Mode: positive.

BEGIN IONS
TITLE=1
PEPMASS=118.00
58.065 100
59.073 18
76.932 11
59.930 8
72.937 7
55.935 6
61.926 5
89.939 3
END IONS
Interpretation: Reads as inorganic or metal-containing ion. A better scan would help confirm this. Eluted at 17.8 min.

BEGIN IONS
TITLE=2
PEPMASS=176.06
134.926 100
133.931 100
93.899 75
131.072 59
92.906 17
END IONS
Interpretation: Reads as inorganic or metal-containing ion. A better scan would help confirm this. Eluted at 17.8 min.

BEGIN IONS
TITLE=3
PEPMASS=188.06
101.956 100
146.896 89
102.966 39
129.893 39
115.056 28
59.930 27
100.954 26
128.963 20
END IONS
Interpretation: Reads as inorganic or metal-containing ion. Eluted at 17.8 min.

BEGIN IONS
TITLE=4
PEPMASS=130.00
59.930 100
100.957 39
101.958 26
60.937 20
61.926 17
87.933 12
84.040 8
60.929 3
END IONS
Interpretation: Reads as inorganic or metal-containing ion. Eluted at 17.8 min.

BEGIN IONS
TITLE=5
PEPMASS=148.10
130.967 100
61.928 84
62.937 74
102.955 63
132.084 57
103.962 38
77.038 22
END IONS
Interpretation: Reads as inorganic or metal-containing ion. Eluted at 17.8 min.

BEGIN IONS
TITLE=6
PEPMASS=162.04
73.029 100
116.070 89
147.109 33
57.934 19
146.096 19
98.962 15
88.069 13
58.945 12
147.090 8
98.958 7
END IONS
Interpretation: By mass alone: 73.029 C3H5O2+. No confident formula. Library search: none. Eluted at 17.8 min.

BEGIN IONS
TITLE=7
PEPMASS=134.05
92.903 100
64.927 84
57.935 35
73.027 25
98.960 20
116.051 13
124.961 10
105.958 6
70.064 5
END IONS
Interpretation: Reads as inorganic or metal-containing ion. Eluted at 17.8 min.

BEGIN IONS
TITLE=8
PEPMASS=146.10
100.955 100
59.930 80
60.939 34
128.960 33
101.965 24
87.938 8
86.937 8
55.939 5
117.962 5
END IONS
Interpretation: Reads as inorganic or metal-containing ion. Eluted at 17.8 min.

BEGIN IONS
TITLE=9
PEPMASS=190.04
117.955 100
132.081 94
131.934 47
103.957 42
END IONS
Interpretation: Reads as inorganic or metal-containing ion. A better scan would help confirm this. Eluted at 17.8 min.

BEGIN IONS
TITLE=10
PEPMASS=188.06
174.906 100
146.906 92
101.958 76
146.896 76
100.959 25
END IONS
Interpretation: Reads as inorganic or metal-containing ion. Eluted at 17.8 min.

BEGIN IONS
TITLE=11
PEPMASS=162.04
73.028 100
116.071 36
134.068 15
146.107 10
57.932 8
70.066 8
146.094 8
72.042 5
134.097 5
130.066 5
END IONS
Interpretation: By mass alone: 73.028 C3H5O2+. No confident formula. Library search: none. Eluted at 17.8 min.

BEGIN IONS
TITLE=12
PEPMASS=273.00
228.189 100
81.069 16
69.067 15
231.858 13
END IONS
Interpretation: Reads as inorganic or metal-containing ion. A better scan would help confirm this. Eluted at 17.8 min.

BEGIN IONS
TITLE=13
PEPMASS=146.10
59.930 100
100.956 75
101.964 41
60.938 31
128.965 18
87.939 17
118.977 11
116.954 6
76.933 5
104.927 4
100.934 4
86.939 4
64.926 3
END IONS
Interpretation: Reads as inorganic or metal-containing ion. Eluted at 17.8 min.

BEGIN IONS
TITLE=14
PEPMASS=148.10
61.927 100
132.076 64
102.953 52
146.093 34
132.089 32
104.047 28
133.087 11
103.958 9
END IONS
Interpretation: Reads as inorganic or metal-containing ion. A better scan would help confirm this. Eluted at 17.8 min.

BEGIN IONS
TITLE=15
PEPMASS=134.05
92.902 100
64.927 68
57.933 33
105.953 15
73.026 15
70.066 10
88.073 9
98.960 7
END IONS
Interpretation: Reads as inorganic or metal-containing ion. Eluted at 17.8 min.

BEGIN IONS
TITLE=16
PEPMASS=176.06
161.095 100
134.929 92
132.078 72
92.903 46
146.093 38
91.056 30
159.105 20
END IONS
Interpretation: Reads as inorganic or metal-containing ion. A better scan would help confirm this. Eluted at 17.8 min.

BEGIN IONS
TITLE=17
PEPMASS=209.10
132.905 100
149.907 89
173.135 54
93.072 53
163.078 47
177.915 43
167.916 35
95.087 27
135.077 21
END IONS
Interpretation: Reads as inorganic or metal-containing ion. A better scan would help confirm this. Eluted at 17.8 min.

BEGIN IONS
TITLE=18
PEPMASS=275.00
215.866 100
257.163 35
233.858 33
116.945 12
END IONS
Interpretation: Reads as inorganic or metal-containing ion. Eluted at 17.8 min.

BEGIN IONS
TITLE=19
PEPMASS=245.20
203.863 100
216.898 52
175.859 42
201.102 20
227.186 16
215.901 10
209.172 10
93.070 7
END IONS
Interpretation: Reads as inorganic or metal-containing ion. A better scan would help confirm this. Eluted at 17.8 min.

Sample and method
Source: Mus musculus
Mass spectrometer: ABI Sciex 5600 TripleTOF
This injection: material: serum; genotype: Ahr heterozygous (Ahr+/-); treatment: none (chow diet); chromatography: Reversed phase; ACQUITY UPLC BEH C18 (100 x 2.1mm,1.7um)
Title: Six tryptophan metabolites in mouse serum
